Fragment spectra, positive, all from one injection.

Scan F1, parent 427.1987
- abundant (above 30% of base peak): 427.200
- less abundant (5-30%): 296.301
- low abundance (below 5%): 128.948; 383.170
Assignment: Composition C25H28N2NaO3+; not identified further. This ion alone may not settle the call. Eluted at 6.4 min.

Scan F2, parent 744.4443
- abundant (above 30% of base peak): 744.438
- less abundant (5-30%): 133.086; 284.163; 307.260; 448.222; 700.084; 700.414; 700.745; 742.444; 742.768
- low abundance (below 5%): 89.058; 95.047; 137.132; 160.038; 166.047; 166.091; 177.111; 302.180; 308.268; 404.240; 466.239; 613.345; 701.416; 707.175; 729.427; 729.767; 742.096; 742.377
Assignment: Small ions: 137.132 C10H17+, 133.086 C6H13O3+. Possible markers: 133.086 (polyethylene glycol unit). No formula scored well. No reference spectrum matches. Eluted at 6.4 min.

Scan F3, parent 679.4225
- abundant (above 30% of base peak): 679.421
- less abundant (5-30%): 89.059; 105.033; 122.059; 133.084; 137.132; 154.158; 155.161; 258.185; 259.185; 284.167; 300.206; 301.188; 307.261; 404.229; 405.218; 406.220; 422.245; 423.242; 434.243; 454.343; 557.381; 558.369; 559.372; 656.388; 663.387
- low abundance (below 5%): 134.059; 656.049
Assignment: Ion C42H55N4O4+, likely [M+H]+ of C42H54N4O4; structure open. Confidence 0.77. Eluted at 6.4 min.
Peak assignments: 679.421 = C42H55N4O4+ (precursor); 558.369 = C35H48N3O3+; 434.243 = C26H32N3O3+; 423.242 = C29H31N2O+; 405.218 = C28H27N3+•; 307.261 = C18H33N3O+•; 300.206 = C18H26N3O+; 258.185 = C17H24NO+; 137.132 = C10H17+; 134.059 = C6H6N4+•; 122.059 = C7H8NO+; 105.033 = C7H5O+

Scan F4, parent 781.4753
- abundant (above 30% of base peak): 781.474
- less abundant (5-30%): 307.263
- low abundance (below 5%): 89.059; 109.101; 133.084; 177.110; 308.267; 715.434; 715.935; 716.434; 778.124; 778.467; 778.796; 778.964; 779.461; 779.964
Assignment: Best ion formula, uncertain: C42H69O13+. This scan alone may not settle the call. Eluted at 6.5 min.

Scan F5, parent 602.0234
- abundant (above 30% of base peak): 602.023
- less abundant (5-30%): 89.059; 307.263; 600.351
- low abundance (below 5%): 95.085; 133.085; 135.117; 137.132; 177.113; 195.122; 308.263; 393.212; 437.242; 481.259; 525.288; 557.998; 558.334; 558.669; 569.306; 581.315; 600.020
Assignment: Small ions: 137.132 C10H17+, 95.085 C7H11+. No formula scored well. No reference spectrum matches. Eluted at 6.5 min.

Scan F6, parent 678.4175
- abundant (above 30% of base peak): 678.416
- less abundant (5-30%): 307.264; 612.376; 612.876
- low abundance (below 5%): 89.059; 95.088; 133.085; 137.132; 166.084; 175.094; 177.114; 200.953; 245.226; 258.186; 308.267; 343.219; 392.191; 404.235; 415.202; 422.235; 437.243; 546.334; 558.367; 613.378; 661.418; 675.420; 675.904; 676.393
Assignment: Small ions: 137.132 C10H17+, 89.059 C4H9O2+. No formula scored well. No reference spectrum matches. Eluted at 6.7 min.

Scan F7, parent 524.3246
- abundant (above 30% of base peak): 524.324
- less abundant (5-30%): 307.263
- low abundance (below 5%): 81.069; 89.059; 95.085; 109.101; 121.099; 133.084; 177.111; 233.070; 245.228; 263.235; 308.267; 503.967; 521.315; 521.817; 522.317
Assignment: Small ions: 109.101 C8H13+, 95.085 C7H11+. No formula scored well. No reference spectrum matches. Eluted at 6.7 min.

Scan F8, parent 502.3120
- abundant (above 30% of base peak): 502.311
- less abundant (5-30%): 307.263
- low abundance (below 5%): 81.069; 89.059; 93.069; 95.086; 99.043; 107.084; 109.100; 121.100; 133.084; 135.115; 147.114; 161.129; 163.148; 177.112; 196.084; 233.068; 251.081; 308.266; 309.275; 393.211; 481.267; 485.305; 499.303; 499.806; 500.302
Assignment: Small ions: 163.148 C12H19+, 161.129 C7H17N2O2+, 95.086 C7H11+, 89.059 C4H9O2+. Possible markers: 89.059 (polyethylene glycol unit). No formula scored well. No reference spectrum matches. Eluted at 6.7 min.

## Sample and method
Source given for the study: Marine Sediment
Instrument: impact
Method: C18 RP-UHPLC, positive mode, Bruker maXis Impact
Extract: 50% methanol
Material: marine reef sediment
Dataset: SEED Sediment Samples Dec 2018
Keywords: Marine Sediment, Reef, Soil
